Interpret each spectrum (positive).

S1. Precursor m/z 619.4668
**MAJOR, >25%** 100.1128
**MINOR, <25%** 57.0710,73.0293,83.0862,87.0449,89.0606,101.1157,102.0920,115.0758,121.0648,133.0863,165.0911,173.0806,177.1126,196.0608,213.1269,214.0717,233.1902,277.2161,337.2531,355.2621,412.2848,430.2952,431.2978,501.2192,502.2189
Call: Fragments with one fitting formula: 133.0863 C6H13O3+, 100.1128 C6H14N+, 89.0606 C4H9O2+, 83.0862 C6H11+. Candidate ion formulas, none certain: C36H63N2O6+, score 0.38. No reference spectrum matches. Retention 13.9 min.

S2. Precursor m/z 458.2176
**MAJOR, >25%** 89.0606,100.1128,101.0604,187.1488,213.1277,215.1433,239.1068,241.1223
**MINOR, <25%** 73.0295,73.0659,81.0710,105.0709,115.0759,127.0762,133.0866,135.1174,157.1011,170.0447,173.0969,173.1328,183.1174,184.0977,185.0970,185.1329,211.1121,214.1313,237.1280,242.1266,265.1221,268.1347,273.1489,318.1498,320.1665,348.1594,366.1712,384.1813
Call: Candidate ion formulas, none certain: C25H32NO7+, score 0.68. Under C25H32NO7+: peaks explained: 384.1813 C22H26NO5+, 366.1712 C22H24NO4+, 348.1594 C22H22NO3+, 320.1665 C21H22NO2+, 273.1489 C17H21O3+, 268.1347 C17H18NO2+, 241.1223 C16H17O2+, 239.1068 C16H15O2+, 237.1280 C17H17O+, 215.1433 C15H19O+, 213.1277 C15H17O+, 211.1121 C15H15O+, 187.1488 C14H19+, 185.1329 C14H17+, 185.0970 C13H13O+, 184.0977 C9H14NO3+, 183.1174 C14H15+, 173.1328 C13H17+, 173.0969 C12H13O+, 170.0447 C7H8NO4+, 157.1011 C12H13+, 135.1174 C10H15+, 127.0762 C7H11O2+, 115.0759 C6H11O2+, 105.0709 C8H9+, 101.0604 C5H9O2+, 100.1128 C6H14N+, 81.0710 C6H9+, 73.0659 C4H9O+, 73.0295 C3H5O2+. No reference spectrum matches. Retention 13.5 min.

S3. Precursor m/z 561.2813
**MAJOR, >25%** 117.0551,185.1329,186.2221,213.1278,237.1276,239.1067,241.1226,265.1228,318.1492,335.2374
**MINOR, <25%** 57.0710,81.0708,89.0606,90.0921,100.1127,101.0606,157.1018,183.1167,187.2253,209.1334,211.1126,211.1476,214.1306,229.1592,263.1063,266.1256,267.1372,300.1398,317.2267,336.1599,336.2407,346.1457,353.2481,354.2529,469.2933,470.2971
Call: Fragments with one fitting formula: 157.1018 C12H13+, 117.0551 C5H9O3+, 101.0606 C5H9O2+, 100.1127 C6H14N+, 90.0921 C4H12NO+, 89.0606 C4H9O2+, 81.0708 C6H9+. No confident formula. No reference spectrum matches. Retention 13.8 min.

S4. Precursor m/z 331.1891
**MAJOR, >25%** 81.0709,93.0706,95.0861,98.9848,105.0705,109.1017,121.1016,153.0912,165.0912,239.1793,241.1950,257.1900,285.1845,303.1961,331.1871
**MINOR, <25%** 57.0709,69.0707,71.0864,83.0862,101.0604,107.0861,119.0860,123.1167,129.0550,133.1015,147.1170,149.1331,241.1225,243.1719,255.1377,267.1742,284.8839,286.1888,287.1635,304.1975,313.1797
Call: Losses from the precursor: H2O to 313.1797, CO to 303.1961, CH2O2 to 285.1845, C2H2O3 to 257.1900. Fragments with one fitting formula: 149.1331 C11H17+, 147.1170 C11H15+, 133.1015 C10H13+, 129.0550 C6H9O3+, 123.1167 C9H15+, 121.1016 C9H13+, 119.0860 C9H11+, 109.1017 C8H13+, 107.0861 C8H11+, 105.0705 C8H9+, 101.0604 C5H9O2+, 95.0861 C7H11+, 93.0706 C7H9+, 83.0862 C6H11+, 81.0709 C6H9+, 71.0864 C5H11+, 69.0707 C5H9+. No confident formula. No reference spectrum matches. Retention 13.5 min.

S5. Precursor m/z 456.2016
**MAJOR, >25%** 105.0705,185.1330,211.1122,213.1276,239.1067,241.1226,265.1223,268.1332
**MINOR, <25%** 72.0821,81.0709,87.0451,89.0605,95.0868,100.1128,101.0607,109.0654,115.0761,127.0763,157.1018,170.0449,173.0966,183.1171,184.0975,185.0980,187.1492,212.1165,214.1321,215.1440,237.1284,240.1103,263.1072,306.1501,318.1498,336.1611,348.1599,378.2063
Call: Candidate ion formulas, none certain: C25H30NO7+, score 0.86. Under C25H30NO7+: fragment formulas: 378.2063 C24H28NO3+, 348.1599 C22H22NO3+, 336.1611 C21H22NO3+, 318.1498 C21H20NO2+, 306.1501 C20H20NO2+, 268.1332 C17H18NO2+, 265.1223 C18H17O2+, 263.1072 C18H15O2+, 241.1226 C16H17O2+, 239.1067 C16H15O2+, 237.1284 C17H17O+, 215.1440 C15H19O+, 213.1276 C15H17O+, 211.1122 C15H15O+, 187.1492 C14H19+, 185.1330 C14H17+, 184.0975 C9H14NO3+, 183.1171 C14H15+, 173.0966 C12H13O+, 170.0449 C7H8NO4+, 157.1018 C12H13+, 127.0763 C7H11O2+, 115.0761 C6H11O2+, 109.0654 C7H9O+, 105.0705 C8H9+, 101.0607 C5H9O2+, 100.1128 C6H14N+, 95.0868 C7H11+, 87.0451 C4H7O2+, 81.0709 C6H9+. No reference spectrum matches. Retention 13.5 min.

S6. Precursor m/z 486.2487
**MAJOR, >25%** 97.0656 [C6H9O+],101.0604 [C5H9O2+],115.0758 [C6H11O2+],154.0499 [C7H8NO3+],159.1169 [C12H15+]
**MINOR, <25%** 55.0554 [C4H7+],69.0709 [C5H9+],73.0658 [C4H9O+],89.0605,100.1128 [C6H14N+],116.0791,127.0758 [C7H11O2+],155.0536,157.1011 [C12H13+],160.1206,185.1329 [C14H17+],187.1124 [C13H15O+],196.0609 [C9H10NO4+],211.1122 [C15H15O+],213.1277 [C15H17O+],219.1378 [C14H19O2+],224.0914,239.1066 [C16H15O2+],241.1246,245.1535 [C16H21O2+],268.1176,294.1488 [C19H20NO2+],318.1496,322.1425,336.1605 [C21H22NO3+],337.2534 [C24H33O+],346.1447,355.1772 [C18H27O7+],355.2635 [C24H35O2+],364.1541,427.3140
Call: Ion C27H36NO7+, likely [M+H]+ of C27H35NO7; structure open. Retention 13.5 min.

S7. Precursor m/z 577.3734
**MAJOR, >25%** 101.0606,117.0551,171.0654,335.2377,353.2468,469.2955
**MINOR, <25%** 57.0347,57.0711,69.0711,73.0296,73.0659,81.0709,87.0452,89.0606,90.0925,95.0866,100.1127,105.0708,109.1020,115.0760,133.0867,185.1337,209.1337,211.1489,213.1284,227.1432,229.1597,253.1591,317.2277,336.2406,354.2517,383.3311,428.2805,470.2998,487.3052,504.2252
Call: Fragments with one fitting formula: 133.0867 C6H13O3+, 117.0551 C5H9O3+, 115.0760 C6H11O2+, 109.1020 C8H13+, 101.0606 C5H9O2+, 100.1127 C6H14N+, 89.0606 C4H9O2+, 81.0709 C6H9+. No confident formula. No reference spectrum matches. Retention 13.7 min.

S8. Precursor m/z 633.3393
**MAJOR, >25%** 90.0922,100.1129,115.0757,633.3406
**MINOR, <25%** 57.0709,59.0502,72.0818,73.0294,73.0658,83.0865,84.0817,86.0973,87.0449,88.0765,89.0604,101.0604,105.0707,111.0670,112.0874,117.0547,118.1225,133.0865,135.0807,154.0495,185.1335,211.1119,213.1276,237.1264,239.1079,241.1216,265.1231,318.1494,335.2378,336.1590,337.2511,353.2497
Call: Fragments with one fitting formula: 135.0807 C9H11O+, 133.0865 C6H13O3+, 117.0547 C5H9O3+, 115.0757 C6H11O2+, 112.0874 C5H10N3+, 111.0670 C4H7N4+, 105.0707 C8H9+, 101.0604 C5H9O2+, 100.1129 C6H14N+, 90.0922 C4H12NO+, 89.0604 C4H9O2+, 88.0765 C4H10NO+, 87.0449 C4H7O2+, 84.0817 C5H10N+, 83.0865 C6H11+. No confident formula. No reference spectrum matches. Retention 13.7 min.

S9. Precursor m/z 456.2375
**MAJOR, >25%** 72.0819 [C4H10N+],101.0604 [C5H9O2+],183.1174 [C14H15+],184.0972 [C9H14NO3+],185.1327 [C14H17+],211.1120 [C15H15O+],213.1276 [C15H17O+],239.1066 [C16H15O2+],241.1223 [C16H17O2+],268.1332 [C17H18NO2+],306.1486 [C20H20NO2+],318.1494,395.2559
**MINOR, <25%** 73.0658 [C4H9O+],81.0707 [C6H9+],89.0604,100.1128 [C6H14N+],105.0705 [C8H9+],115.0757 [C6H11O2+],127.0765 [C7H11O2+],157.1014 [C12H13+],170.0450 [C7H8NO4+],195.1173 [C15H15+],212.1184,237.1272 [C17H17O+],240.1099,251.1063,263.1071 [C18H15O2+],265.1221,269.1366,273.1490 [C17H21O3+],308.1658 [C20H22NO2+],334.1439,336.1599 [C21H22NO3+],396.2160,396.2592
Call: Ion formula probably C26H34NO6+. Retention 13.6 min.
Chance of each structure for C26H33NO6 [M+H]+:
  18% Erythroskyrin, CC1CC2OC(C=CC=CC=CC=CC=CC(O)=C3C(=O)C(C(C)C)N(C)C3=O)C(O)C2O1
  4% CCC12C=C(C)C3C(C)C(C4CCC(O)C(C)O4)C4=CC(=O)C=C(O1)C43NC(=O)C(C)=C2O
  78% other

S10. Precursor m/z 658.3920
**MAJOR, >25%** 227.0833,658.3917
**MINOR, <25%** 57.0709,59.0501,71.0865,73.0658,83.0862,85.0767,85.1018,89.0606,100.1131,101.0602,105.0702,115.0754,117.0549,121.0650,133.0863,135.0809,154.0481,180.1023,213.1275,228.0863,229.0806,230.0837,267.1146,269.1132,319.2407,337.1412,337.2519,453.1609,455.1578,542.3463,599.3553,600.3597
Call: Fragments with one fitting formula: 135.0809 C9H11O+, 117.0549 C5H9O3+, 105.0702 C8H9+, 101.0602 C5H9O2+, 100.1131 C6H14N+, 89.0606 C4H9O2+. Candidate ion formulas, none certain: C30H61NO12P+, score 0.24; C35H57NNaO9+, score 0.12. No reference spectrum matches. Retention 14.1 min.

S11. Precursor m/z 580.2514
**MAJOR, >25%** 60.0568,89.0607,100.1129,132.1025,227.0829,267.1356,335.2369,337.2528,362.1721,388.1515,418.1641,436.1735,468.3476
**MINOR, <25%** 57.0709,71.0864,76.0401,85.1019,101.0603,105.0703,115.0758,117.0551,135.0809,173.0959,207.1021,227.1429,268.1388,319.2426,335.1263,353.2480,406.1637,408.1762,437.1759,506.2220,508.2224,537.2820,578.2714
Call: Fragments with one fitting formula: 135.0809 C9H11O+, 132.1025 C6H14NO2+, 117.0551 C5H9O3+, 115.0758 C6H11O2+, 105.0703 C8H9+, 101.0603 C5H9O2+, 100.1129 C6H14N+, 89.0607 C4H9O2+, 85.1019 C6H13+, 76.0401 C2H6NO2+, 71.0864 C5H11+. No confident formula. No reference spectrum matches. Retention 13.6 min.

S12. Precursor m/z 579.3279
**MAJOR, >25%** 132.1023,255.1379 [C17H19O2+],283.1331 [C18H19O3+],337.2527,468.3474
**MINOR, <25%** 71.0865 [C5H11+],76.0403,90.0558,90.0922,100.1130,115.0758 [C6H11O2+],133.1017 [C10H13+],156.0292,158.0450,173.0962 [C12H13O+],185.1329 [C14H17+],187.1488 [C14H19+],209.1331 [C16H17+],213.1281 [C15H17O+],213.1633,215.1441 [C15H19O+],227.1432 [C16H19O+],237.1278 [C17H17O+],241.1223 [C16H17O2+],256.1411,265.1225 [C18H17O2+],273.1489 [C17H21O3+],279.1370 [C17H20NaO2+],284.1363,307.1318 [C18H20NaO3+],315.1591,319.2424 [C24H31+],335.1259 [C19H20NaO4+],339.1599 [C21H23O4+],412.2856,528.3685
Call: Ion formula probably C33H48NaO7+. This ion alone may not settle the call. Retention 13.4 min.

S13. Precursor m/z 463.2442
**MAJOR, >25%** 213.1272 [C15H17O+],237.1275 [C17H17O+],241.1221,255.1377,283.1331 [C18H19O3+],353.2467
**MINOR, <25%** 72.0454 [C3H6NO+],89.0605,90.0558 [C3H8NO2+],90.0922 [C4H12NO+],100.1130 [C6H14N+],101.0604 [C5H9O2+],105.0705 [C8H9+],115.0760 [C6H11O2+],132.0661 [C5H10NO3+],133.1017 [C10H13+],140.0349 [C6H6NO3+],151.0758 [C9H11O2+],185.1331 [C14H17+],202.0988,209.1336 [C16H17+],227.1438 [C16H19O+],240.1144 [C16H16O2+•],245.1534,256.1415,265.1220,273.1485 [C17H21O3+],284.1364,309.2578 [C23H33+],315.1593 [C19H23O4+],335.2382,336.2404,354.2493,355.2609,371.2577,372.2607
Call: Ion formula probably C24H35N2O7+. Retention 13.3 min.

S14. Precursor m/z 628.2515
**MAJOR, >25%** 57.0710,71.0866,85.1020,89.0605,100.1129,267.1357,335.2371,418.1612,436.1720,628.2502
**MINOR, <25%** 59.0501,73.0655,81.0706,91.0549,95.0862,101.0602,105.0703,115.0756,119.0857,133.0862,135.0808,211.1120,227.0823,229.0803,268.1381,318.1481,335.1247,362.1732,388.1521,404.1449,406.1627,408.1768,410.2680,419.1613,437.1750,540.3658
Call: Fragments with one fitting formula: 135.0808 C9H11O+, 133.0862 C6H13O3+, 119.0857 C9H11+, 115.0756 C6H11O2+, 105.0703 C8H9+, 101.0602 C5H9O2+, 100.1129 C6H14N+, 95.0862 C7H11+, 91.0549 C7H7+, 89.0605 C4H9O2+, 85.1020 C6H13+, 81.0706 C6H9+, 73.0655 C4H9O+. No confident formula. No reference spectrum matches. Retention 13.5 min.

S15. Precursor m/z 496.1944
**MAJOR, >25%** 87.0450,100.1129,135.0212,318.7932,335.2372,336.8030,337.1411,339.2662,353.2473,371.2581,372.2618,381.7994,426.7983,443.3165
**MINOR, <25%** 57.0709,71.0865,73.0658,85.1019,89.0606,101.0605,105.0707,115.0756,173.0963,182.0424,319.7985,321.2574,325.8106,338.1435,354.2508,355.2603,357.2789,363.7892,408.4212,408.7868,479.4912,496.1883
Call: Fragments with one fitting formula: 115.0756 C6H11O2+, 105.0707 C8H9+, 101.0605 C5H9O2+, 100.1129 C6H14N+, 89.0606 C4H9O2+, 87.0450 C4H7O2+, 85.1019 C6H13+, 73.0658 C4H9O+, 71.0865 C5H11+. No confident formula. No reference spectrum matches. Retention 13.4 min.

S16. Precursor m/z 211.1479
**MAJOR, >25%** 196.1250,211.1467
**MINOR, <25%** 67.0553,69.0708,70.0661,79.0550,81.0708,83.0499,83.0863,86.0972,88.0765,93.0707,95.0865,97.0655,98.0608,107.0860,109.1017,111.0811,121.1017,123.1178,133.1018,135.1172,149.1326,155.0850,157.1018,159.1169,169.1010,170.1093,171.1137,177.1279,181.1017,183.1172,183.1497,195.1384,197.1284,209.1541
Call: Fragments with one fitting formula: 159.1169 C12H15+, 135.1172 C10H15+, 121.1017 C9H13+, 107.0860 C8H11+, 95.0865 C7H11+, 93.0707 C7H9+, 83.0863 C6H11+, 81.0708 C6H9+, 69.0708 C5H9+. No confident formula. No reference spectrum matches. Retention 14.1 min.

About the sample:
Source: Fusarium fujikuroi
Mass spectrometer: Q Exactive
Treatment: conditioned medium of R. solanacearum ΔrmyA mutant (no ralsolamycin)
Material: culture extract
Medium: low-nitrogen ICI medium (6 mM NH4NO3)
Data set: Fusarium
